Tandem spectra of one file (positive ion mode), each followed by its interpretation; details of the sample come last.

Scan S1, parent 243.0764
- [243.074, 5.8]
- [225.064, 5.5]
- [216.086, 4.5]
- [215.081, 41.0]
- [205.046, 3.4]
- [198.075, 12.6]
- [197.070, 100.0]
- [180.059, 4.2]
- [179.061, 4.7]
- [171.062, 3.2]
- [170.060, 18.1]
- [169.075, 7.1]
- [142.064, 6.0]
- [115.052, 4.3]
Neutral losses: CO to 215.081, CH2O2 to 197.070. Formula candidates: C13H11N2O3+, score 0.89. If right, neutral C13H10N2O3, [M+H]+. Under C13H11N2O3+: fragment formulas: 215.081 C12H11N2O2+, 197.070 C12H9N2O+, 179.061 C12H7N2+, 170.060 C11H8NO+, 169.075 C11H9N2+. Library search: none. Retention time: 131 s.

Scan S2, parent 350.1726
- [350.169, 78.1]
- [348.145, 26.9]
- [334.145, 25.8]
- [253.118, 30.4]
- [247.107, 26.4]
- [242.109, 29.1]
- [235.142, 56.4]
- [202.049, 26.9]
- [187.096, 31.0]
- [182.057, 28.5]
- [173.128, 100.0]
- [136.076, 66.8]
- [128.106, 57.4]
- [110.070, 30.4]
Low-mass fragments fit 173.128 C8H17N2O2+, 136.076 C8H10NO+. Commonly read as 136.076 (tyrosine immonium), though other structures fit. No formula scored well. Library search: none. Retention time: 135 s.

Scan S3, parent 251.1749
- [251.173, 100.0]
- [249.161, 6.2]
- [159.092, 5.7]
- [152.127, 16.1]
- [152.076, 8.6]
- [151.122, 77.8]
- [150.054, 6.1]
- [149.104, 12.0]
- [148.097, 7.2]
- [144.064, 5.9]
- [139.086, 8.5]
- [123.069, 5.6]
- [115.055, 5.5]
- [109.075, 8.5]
Low-mass fragments fit 151.122 C9H15N2+, 139.086 C7H11N2O+, 109.075 C6H9N2+. Formula candidates: C14H23N2O2+, score 0.21. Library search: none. Retention time: 126 s.

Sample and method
Organism: Homo sapiens
Acquired on: maXis
Study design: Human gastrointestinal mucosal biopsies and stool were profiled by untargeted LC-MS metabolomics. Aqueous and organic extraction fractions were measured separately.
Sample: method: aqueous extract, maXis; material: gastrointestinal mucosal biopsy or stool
Title: Human dataset
